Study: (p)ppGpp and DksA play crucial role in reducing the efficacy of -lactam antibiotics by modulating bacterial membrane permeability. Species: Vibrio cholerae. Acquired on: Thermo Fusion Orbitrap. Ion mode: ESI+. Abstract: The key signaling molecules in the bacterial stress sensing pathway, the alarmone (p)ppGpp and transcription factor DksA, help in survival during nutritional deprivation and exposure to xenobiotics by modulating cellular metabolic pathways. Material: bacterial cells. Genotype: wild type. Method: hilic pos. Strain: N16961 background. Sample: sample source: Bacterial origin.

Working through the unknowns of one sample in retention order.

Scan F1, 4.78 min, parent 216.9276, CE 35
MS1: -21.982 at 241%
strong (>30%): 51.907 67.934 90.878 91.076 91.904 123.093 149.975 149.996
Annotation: Likely inorganic or metal-containing ion. Estimated probability 0.65.

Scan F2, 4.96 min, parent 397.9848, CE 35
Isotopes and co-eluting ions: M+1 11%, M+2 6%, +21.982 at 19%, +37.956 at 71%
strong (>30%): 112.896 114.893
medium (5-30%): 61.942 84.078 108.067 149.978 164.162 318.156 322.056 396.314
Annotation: Likely inorganic or metal-containing ion. Estimated probability 0.80.

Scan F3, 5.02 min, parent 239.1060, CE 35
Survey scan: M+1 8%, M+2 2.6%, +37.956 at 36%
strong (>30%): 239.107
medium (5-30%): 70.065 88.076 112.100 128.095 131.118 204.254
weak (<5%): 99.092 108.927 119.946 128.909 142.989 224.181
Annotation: C8H18N2O4S, seen as [M+H]+; assigned to 4-(2-Hydroxyethyl)-1-piperazineethanesulfonic acid, O=S(=O)(O)CCN1CCN(CCO)CC1. Class: Diazinanes. This scan alone may not settle the call. Estimated probability 0.91.
Peak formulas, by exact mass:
- m/z 70.065 C4H8N+ (C4H11NO4S lost)
- m/z 88.076 C4H10NO+ (C4H9NO3S lost)
- m/z 99.092 C5H11N2+ (C3H8O4S lost)
- m/z 131.118 C6H15N2O+ (*N1CCN(CCO)CC1)
- m/z 239.107 C8H19N2O4S+ precursor
Candidates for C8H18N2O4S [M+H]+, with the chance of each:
- 91% 4-(2-Hydroxyethyl)-1-piperazineethanesulfonic acid, O=S(=O)(O)CCN1CCN(CCO)CC1
- 9% not listed

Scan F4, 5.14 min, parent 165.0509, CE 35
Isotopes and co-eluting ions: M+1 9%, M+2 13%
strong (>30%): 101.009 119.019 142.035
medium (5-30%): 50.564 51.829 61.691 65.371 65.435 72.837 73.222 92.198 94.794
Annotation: Probably not a sample metabolite as such: magnesium adduct ion, MgC6H9N2O2+. Estimated probability 0.65.

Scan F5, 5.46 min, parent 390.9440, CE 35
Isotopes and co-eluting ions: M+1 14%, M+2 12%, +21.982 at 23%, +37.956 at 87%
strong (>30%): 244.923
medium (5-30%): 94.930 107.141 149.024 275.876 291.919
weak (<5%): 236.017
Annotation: Likely inorganic or metal-containing ion. Estimated probability 0.65.

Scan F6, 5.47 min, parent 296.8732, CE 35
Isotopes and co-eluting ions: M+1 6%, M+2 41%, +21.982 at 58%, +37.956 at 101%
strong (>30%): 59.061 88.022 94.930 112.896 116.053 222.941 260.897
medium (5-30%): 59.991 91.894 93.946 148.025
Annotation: Losses from the precursor: HCl to 260.897. Small ions: 59.061 C2H7N2+. Formula: undetermined. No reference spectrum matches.

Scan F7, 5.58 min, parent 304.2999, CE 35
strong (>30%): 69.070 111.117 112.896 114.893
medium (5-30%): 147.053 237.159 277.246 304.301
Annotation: Ion formula C21H38N+; adduct and structure open. This scan alone may not settle the call. Much of the strong signal is not assigned to this ion. The spectrum may be mixed.

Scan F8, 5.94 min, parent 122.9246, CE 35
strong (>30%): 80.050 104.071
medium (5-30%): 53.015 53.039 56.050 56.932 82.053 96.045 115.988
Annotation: Formula: undetermined. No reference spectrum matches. The spectrum may be mixed.

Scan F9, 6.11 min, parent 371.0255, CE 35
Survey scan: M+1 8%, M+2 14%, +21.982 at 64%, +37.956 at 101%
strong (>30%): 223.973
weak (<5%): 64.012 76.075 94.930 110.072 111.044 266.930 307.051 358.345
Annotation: Likely inorganic or metal-containing ion. This scan alone may not settle the call. Estimated probability 0.78.

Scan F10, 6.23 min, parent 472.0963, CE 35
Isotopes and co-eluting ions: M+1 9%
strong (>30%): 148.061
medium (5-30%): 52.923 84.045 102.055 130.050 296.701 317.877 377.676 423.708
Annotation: Small ions: 148.061 C5H10NO4+, 130.050 C5H8NO3+, 102.055 C4H8NO2+, 84.045 C4H6NO+. Ranked ion formulas (unconfirmed): C14H23N3O13P+ (score 0.28, explains 61%). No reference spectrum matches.

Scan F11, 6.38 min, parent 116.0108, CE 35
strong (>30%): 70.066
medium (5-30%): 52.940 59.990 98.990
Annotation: Ion formula probably C5H3NNaO+. Another ion of the same compound would help confirm this. Much of the strong signal is not assigned to this ion. The spectrum may be mixed.

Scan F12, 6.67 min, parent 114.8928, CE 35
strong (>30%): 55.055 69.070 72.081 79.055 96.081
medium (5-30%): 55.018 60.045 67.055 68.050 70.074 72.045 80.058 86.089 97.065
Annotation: Formula: undetermined. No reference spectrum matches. The spectrum may be mixed.

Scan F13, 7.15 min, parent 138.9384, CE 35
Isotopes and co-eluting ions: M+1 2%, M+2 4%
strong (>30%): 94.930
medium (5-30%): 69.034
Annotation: Likely inorganic or metal-containing ion. Estimated probability 0.65.

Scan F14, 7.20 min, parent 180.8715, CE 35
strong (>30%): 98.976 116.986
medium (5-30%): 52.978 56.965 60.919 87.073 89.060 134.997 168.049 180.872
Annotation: Likely inorganic or metal-containing ion. Estimated probability 0.65.

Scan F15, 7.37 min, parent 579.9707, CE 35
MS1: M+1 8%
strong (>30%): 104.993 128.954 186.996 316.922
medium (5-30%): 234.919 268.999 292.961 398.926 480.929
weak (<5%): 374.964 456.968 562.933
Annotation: Likely inorganic or metal-containing ion. Estimated probability 0.80.

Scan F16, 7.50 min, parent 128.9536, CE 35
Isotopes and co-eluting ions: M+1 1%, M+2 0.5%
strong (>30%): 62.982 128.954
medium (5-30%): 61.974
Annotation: Likely inorganic or metal-containing ion. Estimated probability 0.65.

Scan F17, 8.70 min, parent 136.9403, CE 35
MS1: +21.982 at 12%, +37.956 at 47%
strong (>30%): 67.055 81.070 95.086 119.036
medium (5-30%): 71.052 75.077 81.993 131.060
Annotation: Formula: undetermined. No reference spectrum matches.

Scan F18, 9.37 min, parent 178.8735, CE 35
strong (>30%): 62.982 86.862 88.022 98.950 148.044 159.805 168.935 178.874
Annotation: Likely inorganic or metal-containing ion. Estimated probability 0.65.

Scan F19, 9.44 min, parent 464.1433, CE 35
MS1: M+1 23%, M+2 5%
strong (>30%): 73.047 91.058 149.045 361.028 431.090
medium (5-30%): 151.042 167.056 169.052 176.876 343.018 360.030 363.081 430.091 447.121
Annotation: Small ions: 169.052 C9H5N4+, 149.045 C5H9O5+. Formula: undetermined. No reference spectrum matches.

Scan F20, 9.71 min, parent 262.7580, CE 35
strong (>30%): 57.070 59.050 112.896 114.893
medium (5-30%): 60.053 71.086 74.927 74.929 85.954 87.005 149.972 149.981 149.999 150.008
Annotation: Small ions: 59.050 C3H7O+, 57.070 C4H9+. Formula: undetermined. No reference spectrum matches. The spectrum may be mixed.

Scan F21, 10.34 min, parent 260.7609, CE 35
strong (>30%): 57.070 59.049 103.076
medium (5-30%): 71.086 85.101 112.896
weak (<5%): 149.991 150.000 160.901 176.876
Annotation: Small ions: 59.049 C3H7O+, 57.070 C4H9+. Formula: undetermined. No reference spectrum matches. The spectrum may be mixed.

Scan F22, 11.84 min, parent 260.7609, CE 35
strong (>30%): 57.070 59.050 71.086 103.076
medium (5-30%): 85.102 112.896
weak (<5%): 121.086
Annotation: Small ions: 59.050 C3H7O+, 57.070 C4H9+. Formula: undetermined. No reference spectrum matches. The spectrum may be mixed.

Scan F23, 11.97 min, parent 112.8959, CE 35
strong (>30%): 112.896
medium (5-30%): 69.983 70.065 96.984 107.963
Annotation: Likely inorganic or metal-containing ion. Estimated probability 0.65.

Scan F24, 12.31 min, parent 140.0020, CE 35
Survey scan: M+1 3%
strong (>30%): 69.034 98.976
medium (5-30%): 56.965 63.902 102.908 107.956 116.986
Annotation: Likely inorganic or metal-containing ion. Estimated probability 0.65.

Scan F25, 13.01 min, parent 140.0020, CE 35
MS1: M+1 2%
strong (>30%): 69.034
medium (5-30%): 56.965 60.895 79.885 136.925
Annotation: Likely inorganic or metal-containing ion. Estimated probability 0.65.

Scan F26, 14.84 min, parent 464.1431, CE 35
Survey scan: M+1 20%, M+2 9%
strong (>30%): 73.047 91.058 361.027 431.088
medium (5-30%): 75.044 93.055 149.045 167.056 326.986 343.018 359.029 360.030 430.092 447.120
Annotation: Small ions: 149.045 C5H9O5+, 93.055 C3H9O3+, 75.044 C3H7O2+. Formula: undetermined. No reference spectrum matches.

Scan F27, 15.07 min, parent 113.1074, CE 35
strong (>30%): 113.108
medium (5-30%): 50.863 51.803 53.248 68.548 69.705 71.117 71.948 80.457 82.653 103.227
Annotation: Ion formula C6H13N2+; adduct and structure open. This scan alone may not settle the call. The spectrum may be mixed.

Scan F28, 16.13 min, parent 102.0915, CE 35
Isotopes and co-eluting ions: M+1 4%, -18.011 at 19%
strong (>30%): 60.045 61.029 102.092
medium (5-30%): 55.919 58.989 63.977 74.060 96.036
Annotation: Ion formula probably C5H12NO+. This spectrum alone may not be enough to confirm it.

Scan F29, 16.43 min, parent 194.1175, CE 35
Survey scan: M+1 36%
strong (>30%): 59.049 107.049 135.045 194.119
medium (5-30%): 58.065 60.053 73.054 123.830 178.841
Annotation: Losses from the precursor: C3H9N to 135.045. Small ions: 107.049 C7H7O+, 59.049 C3H7O+, 58.065 C3H8N+. Formula: undetermined. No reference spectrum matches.
